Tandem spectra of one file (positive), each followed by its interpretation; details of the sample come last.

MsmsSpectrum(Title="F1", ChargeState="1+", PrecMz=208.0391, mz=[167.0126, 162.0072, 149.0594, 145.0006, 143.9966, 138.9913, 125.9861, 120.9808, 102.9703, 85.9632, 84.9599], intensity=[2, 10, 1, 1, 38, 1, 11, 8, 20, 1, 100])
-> Reads as calcium adduct ion (CaC7H10N3O2+). Estimated probability 0.80. Retention 23.0 min.

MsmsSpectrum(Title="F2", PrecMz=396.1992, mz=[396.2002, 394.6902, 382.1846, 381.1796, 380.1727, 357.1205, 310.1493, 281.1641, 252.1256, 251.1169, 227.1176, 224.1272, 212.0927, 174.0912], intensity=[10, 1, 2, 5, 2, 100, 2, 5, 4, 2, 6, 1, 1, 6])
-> The ion is C23H27N2O4+. What was isolated is the M+1 isotope of that ion. Retention 23.0 min.

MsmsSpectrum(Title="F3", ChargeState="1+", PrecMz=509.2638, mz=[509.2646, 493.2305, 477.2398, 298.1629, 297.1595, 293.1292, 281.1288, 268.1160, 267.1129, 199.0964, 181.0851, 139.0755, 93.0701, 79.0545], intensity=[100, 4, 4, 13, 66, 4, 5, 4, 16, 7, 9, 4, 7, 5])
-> Small ions: 93.0701 C7H9+, 79.0545 C6H7+. Retention 23.0 min.

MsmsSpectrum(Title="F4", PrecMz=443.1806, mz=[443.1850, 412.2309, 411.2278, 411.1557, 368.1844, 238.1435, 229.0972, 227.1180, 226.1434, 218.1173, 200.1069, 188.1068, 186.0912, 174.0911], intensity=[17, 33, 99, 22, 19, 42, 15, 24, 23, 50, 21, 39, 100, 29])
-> Best ion formula, uncertain: C23H27N2O7+. Estimated probability 0.56. Retention 23.1 min.
Peak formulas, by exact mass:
  m/z 174.0911 C11H12NO+
  m/z 186.0912 C12H12NO+
  m/z 188.1068 C12H14NO+
  m/z 200.1069 C13H14NO+
  m/z 218.1173 C13H16NO2+
  m/z 226.1434 C12H20NO3+
  m/z 227.1180 C14H15N2O+
  m/z 229.0972 C13H13N2O2+
  m/z 238.1435 C13H20NO3+
  m/z 368.1844 C22H26NO4+ loss of CHNO3
  m/z 411.1557 C22H23N2O6+ loss of CH4O
  m/z 443.1850 precursor

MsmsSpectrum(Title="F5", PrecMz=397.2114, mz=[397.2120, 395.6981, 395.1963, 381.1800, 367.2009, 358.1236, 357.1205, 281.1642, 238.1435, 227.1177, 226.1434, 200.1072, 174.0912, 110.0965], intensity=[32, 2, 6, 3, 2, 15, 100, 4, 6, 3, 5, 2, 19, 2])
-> Best ion formula, uncertain: C23H29N2O4+. Some main peaks are unassigned, so the spectrum may be mixed. Retention 23.1 min.

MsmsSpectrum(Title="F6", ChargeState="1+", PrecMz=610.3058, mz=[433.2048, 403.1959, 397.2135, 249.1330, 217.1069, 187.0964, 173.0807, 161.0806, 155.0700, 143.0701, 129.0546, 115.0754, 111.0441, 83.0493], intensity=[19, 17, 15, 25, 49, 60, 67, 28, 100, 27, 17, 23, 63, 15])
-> C27H48NO14+; most likely C27H44O14 as [M+NH4]+. No structure assigned. Estimated probability 0.81. Retention 23.1 min.
Peak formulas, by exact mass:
  m/z 83.0493 C5H7O+
  m/z 111.0441 C6H7O2+
  m/z 115.0754 C6H11O2+
  m/z 129.0546 C6H9O3+
  m/z 143.0701 C7H11O3+
  m/z 155.0700 C8H11O3+
  m/z 161.0806 C7H13O4+
  m/z 173.0807 C8H13O4+
  m/z 187.0964 C9H15O4+
  m/z 217.1069 C10H17O5+
  m/z 249.1330 C11H21O6+
  m/z 403.1959 C19H31O9+
  m/z 433.2048 C20H33O10+ loss of C7H15NO4

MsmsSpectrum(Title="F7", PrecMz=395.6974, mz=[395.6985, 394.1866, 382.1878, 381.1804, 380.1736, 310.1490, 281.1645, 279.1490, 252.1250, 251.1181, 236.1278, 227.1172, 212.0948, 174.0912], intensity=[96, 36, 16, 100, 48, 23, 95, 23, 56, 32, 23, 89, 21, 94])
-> No annotation. Retention 23.1 min.

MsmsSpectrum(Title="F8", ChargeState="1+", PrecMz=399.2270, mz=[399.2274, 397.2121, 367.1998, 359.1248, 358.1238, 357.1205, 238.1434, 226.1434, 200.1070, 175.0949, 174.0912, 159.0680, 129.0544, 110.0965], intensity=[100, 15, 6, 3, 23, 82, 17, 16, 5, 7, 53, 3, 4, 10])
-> The ion is C23H31N2O4+. Retention 23.1 min.

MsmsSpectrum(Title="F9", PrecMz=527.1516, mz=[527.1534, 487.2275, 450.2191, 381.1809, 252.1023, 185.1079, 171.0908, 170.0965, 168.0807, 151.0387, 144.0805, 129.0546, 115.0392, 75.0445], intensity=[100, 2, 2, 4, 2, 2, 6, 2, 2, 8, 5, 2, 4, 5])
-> The ion is C25H28NaO11+. Another ion of the same compound would help confirm this. Retention 23.1 min.

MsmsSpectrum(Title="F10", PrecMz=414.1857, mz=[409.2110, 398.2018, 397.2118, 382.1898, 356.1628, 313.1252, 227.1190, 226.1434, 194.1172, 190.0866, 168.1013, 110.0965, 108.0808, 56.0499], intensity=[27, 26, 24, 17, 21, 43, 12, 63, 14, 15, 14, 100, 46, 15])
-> Small ions: 110.0965 C7H12N+, 108.0808 C7H10N+, 56.0499 C3H6N+. Retention 23.2 min.

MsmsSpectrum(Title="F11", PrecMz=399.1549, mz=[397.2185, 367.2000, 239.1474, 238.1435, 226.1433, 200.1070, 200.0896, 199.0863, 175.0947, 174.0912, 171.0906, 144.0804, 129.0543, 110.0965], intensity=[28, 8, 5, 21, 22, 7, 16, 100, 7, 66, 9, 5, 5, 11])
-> Best ion formula, uncertain: C21H23N2O6+. Estimated probability 0.72. Retention 23.3 min.
Peak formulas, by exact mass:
  m/z 110.0965 C7H12N+
  m/z 129.0543 C6H9O3+
  m/z 144.0804 C10H10N+
  m/z 174.0912 C11H12NO+
  m/z 199.0863 C12H11N2O+
  m/z 200.1070 C13H14NO+ loss of C8H9NO5

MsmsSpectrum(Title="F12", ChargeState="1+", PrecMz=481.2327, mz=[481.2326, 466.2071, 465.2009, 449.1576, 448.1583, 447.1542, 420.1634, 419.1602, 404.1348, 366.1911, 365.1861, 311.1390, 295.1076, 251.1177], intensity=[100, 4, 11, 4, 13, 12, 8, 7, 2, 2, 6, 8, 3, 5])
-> Best ion formula, uncertain: C27H33N2O6+. Estimated probability 0.54. Retention 23.3 min.
Peak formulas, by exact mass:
  m/z 251.1177 C16H15N2O+
  m/z 295.1076 C17H15N2O3+ loss of C10H18O3
  m/z 311.1390 C18H19N2O3+ loss of C9H14O3
  m/z 365.1861 C22H25N2O3+ loss of C5H8O3
  m/z 419.1602 C24H23N2O5+ loss of C3H10O
  m/z 465.2009 C26H29N2O6+ loss of CH4
  m/z 481.2326 precursor

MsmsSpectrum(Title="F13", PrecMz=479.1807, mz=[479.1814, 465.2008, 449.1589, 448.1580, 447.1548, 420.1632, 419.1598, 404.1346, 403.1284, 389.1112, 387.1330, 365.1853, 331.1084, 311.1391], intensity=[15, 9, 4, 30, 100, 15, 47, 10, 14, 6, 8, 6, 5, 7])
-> Losses from the precursor: CH4O to 447.1548, C2H4O2 to 419.1598. Retention 23.3 min.

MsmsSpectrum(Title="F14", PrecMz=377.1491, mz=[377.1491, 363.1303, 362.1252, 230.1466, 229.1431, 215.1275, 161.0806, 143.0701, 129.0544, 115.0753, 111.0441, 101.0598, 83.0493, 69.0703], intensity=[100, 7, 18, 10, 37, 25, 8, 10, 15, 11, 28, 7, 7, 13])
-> Small ions: 69.0703 C5H9+. Retention 23.3 min.

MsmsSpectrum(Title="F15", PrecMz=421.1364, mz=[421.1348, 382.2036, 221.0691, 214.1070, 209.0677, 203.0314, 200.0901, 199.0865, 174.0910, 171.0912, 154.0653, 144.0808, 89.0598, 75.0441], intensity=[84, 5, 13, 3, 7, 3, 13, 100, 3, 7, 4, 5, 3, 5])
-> Best ion formula, uncertain: C21H22N2NaO6+. Another ion of the same compound would help confirm this. Estimated probability 0.70. Retention 23.3 min.
Peak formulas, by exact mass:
  m/z 75.0441 C3H7O2+
  m/z 144.0808 C10H10N+
  m/z 171.0912 C11H11N2+
  m/z 199.0865 C12H11N2O+
  m/z 209.0677 C11H10N2NaO+
  m/z 221.0691 C12H10N2NaO+
  m/z 421.1348 precursor

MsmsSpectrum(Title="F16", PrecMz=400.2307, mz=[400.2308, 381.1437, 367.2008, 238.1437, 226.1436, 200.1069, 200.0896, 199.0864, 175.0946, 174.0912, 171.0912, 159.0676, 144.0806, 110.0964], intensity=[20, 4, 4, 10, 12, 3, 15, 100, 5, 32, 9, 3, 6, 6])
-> Likely Mitragynine, CCC1CN2CCc3c([nH]c4cccc(OC)c34)C2CC1C(=COC)C(=O)OC or a close isomer (C23H30N2O4, [M+H]+). What was isolated is the M+1 isotope of that ion. Estimated probability 0.81. Retention 23.3 min.

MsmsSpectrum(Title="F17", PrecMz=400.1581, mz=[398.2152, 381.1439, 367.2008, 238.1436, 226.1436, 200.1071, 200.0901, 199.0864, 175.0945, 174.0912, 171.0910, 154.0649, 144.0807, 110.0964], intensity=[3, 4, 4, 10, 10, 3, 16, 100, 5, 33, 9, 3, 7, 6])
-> Best ion formula, uncertain: C21H23N2O6+. What was isolated is the M+1 isotope of that ion. Estimated probability 0.71. Retention 23.3 min.

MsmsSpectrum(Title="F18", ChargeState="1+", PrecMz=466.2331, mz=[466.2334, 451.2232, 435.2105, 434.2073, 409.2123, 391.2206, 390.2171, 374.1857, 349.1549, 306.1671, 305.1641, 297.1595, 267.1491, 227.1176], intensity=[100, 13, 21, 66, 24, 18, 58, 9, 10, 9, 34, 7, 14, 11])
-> C26H32N3O5+; most likely C26H31N3O5 as [M+H]+. No structure assigned. Estimated probability 0.77. Retention 23.3 min.
Peak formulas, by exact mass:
  m/z 227.1176 C14H15N2O+
  m/z 267.1491 C17H19N2O+ loss of C9H13NO4
  m/z 297.1595 C18H21N2O2+ loss of C8H11NO3
  m/z 305.1641 C20H21N2O+ loss of C6H11NO4
  m/z 349.1549 C21H21N2O3+ loss of C5H11NO2
  m/z 374.1857 C23H24N3O2+ loss of C3H8O3
  m/z 390.2171 C24H28N3O2+ loss of C2H4O3
  m/z 409.2123 C24H29N2O4+ loss of C2H3NO
  m/z 434.2073 C25H28N3O4+ loss of CH4O
  m/z 466.2334 precursor

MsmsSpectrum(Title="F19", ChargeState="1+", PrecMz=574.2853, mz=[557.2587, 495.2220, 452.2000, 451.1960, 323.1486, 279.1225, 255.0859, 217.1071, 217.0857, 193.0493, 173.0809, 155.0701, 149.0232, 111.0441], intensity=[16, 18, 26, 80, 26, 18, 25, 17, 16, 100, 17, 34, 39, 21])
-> Best ion formula, uncertain: C27H44NO12+. Estimated probability 0.65. Retention 23.3 min.
Peak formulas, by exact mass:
  m/z 111.0441 C6H7O2+
  m/z 149.0232 C8H5O3+
  m/z 155.0701 C8H11O3+
  m/z 173.0809 C8H13O4+
  m/z 193.0493 C10H9O4+
  m/z 217.0857 C13H13O3+
  m/z 217.1071 C10H17O5+
  m/z 255.0859 C12H15O6+
  m/z 279.1225 C15H19O5+
  m/z 323.1486 C17H23O6+
  m/z 495.2220 C25H35O10+ loss of C2H9NO2
  m/z 557.2587 C27H41O12+ loss of NH3

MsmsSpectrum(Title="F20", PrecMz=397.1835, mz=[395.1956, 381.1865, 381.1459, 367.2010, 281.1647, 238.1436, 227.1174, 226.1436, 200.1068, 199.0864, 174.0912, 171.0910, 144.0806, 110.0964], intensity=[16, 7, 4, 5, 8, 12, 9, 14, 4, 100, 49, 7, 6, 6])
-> The ion is C18H30NaO8+. Another ion of the same compound would help confirm this. Some main peaks are unassigned, so the spectrum may be mixed. Retention 23.3 min.

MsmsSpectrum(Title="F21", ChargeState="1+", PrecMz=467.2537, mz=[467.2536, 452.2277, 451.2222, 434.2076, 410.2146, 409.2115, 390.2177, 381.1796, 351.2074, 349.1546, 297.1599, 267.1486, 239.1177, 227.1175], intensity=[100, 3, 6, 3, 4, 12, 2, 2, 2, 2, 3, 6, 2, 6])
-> Ranked ion formulas (unconfirmed): C27H35N2O5+ 0.48. Retention 23.4 min.

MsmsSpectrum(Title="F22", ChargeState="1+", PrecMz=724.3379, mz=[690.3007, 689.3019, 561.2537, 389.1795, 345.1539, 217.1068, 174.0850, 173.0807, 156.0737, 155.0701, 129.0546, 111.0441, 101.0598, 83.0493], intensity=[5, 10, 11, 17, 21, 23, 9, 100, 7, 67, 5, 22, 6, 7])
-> C32H54NO17+; most likely C32H50O17 as [M+NH4]+. No structure assigned. Class: Carboxylic acids and derivatives. Estimated probability 0.76. Retention 23.4 min.
Peak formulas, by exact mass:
  m/z 83.0493 C5H7O+
  m/z 101.0598 C5H9O2+
  m/z 111.0441 C6H7O2+
  m/z 129.0546 C6H9O3+
  m/z 155.0701 C8H11O3+
  m/z 173.0807 C8H13O4+
  m/z 217.1068 C10H17O5+
  m/z 345.1539 C16H25O8+
  m/z 389.1795 C18H29O9+
  m/z 561.2537 C26H41O13+ loss of C6H13NO4
  m/z 689.3019 C32H49O16+ loss of H2O + NH3
  m/z 690.3007 C31H48NO16+ loss of CH6O

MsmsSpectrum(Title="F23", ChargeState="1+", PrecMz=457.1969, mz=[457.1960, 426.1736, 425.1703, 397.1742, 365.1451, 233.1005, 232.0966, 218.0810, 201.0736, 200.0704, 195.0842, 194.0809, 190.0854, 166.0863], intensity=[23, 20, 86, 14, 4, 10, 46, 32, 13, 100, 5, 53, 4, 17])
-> C24H29N2O7+; most likely C24H28N2O7 as [M+H]+. No structure assigned. Estimated probability 0.86. Retention 23.5 min.
Peak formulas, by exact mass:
  m/z 166.0863 C9H12NO2+
  m/z 194.0809 C10H12NO3+
  m/z 200.0704 C12H10NO2+
  m/z 218.0810 C12H12NO3+
  m/z 232.0966 C13H14NO3+
  m/z 397.1742 C22H25N2O5+ loss of C2H4O2
  m/z 425.1703 C23H25N2O6+ loss of CH4O
  m/z 457.1960 precursor

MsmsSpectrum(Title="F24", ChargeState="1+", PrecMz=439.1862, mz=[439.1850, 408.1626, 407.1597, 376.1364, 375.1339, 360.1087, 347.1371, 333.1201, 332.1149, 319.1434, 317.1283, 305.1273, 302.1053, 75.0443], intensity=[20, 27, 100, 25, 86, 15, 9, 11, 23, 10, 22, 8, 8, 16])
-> C24H27N2O6+; most likely C24H26N2O6 as [M+H]+. No structure assigned. Estimated probability 0.85. Retention 23.5 min.
Peak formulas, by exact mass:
  m/z 75.0443 C3H7O2+
  m/z 305.1273 C19H17N2O2+ loss of C5H10O4
  m/z 317.1283 C20H17N2O2+ loss of C4H10O4
  m/z 319.1434 C20H19N2O2+ loss of C4H8O4
  m/z 360.1087 C21H16N2O4+•
  m/z 375.1339 C22H19N2O4+ loss of C2H8O2
  m/z 407.1597 C23H23N2O5+ loss of CH4O
  m/z 439.1850 precursor

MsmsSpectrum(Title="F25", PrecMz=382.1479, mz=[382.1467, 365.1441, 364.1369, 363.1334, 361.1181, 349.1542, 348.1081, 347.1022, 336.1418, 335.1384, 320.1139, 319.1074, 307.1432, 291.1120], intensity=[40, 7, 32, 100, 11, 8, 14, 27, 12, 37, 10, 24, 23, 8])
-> C21H21N2O5+; most likely C21H20N2O5 as [M+H]+. No structure assigned. What was isolated is the M+1 isotope of that ion. Estimated probability 0.83. Retention 23.5 min.

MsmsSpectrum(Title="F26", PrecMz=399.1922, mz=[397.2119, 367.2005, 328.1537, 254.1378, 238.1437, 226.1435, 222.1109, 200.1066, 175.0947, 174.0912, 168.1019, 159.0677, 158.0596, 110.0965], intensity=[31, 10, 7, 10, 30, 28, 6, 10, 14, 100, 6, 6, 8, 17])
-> C22H27N2O5+; most likely C22H26N2O5 as [M+H]+. No structure assigned. Estimated probability 0.86. Retention 23.5 min.
Peak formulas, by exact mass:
  m/z 110.0965 C7H12N+
  m/z 158.0596 C10H8NO+
  m/z 168.1019 C9H14NO2+
  m/z 174.0912 C11H12NO+
  m/z 200.1066 C13H14NO+ loss of C9H13NO4
  m/z 226.1435 C12H20NO3+ loss of C10H7NO2
  m/z 238.1437 C13H20NO3+ loss of C9H7NO2
  m/z 254.1378 C13H20NO4+ loss of C9H7NO
  m/z 328.1537 C19H22NO4+ loss of C3H5NO

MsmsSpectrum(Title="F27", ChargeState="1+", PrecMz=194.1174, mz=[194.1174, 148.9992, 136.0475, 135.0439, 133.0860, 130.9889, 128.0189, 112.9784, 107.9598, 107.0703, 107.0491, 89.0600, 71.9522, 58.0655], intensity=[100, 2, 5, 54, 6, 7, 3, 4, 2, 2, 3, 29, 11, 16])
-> Best ion formula, uncertain: C11H16NO2+. This spectrum alone may not be enough to confirm it. Estimated probability 0.82. Retention 23.5 min.
Peak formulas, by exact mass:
  m/z 58.0655 C3H8N+ loss of C8H8O2
  m/z 107.0491 C7H7O+ loss of C4H9NO
  m/z 135.0439 C8H7O2+ loss of C3H9N
  m/z 194.1174 precursor
Structure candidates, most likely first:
  (4-carboxyphenyl)methyl-trimethylazanium, C[N+](C)(C)Cc1ccc(C(=O)O)cc1 as [M]+ (18%)
  (3-carboxyphenyl)methyl-trimethylazanium, C[N+](C)(C)Cc1cccc(C(=O)O)c1 as [M]+ (13%)
  1,3-Benzodioxolylbutanamine, CCC(N)Cc1ccc2c(c1)OCO2 as [M+H]+ (4%)
  none of these (65%)

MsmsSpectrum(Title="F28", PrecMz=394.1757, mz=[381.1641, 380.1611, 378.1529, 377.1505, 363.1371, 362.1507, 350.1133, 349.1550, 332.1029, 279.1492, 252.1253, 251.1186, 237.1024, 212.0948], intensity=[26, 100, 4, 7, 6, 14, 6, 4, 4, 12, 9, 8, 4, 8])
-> Best ion formula, uncertain: C22H24N3O4+. Estimated probability 0.54. Retention 23.6 min.
Peak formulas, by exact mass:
  m/z 251.1186 C16H15N2O+ loss of C6H9NO3
  m/z 279.1492 C18H19N2O+ loss of C4H5NO3
  m/z 332.1029 C19H14N3O3+ loss of C3H10O
  m/z 350.1133 C19H16N3O4+ loss of C3H8
  m/z 362.1507 C21H20N3O3+ loss of CH4O
  m/z 377.1505 C22H21N2O4+ loss of NH3
  m/z 380.1611 C21H22N3O4+ loss of CH2

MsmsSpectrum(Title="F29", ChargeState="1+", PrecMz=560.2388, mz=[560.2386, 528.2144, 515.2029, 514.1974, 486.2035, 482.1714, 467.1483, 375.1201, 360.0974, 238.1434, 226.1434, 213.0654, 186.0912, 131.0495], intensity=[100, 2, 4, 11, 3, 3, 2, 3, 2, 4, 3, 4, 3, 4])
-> Losses from the precursor: CH4O to 528.2144, C2H6O to 514.1974. Retention 23.6 min.

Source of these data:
Source: Mitragyna speciosa
MS platform: Q Exactive Plus
Strain: red vein
Material: leaf
Method: positive mode, Q Exactive Plus
Data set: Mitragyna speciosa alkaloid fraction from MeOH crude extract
Keywords: Natural Product
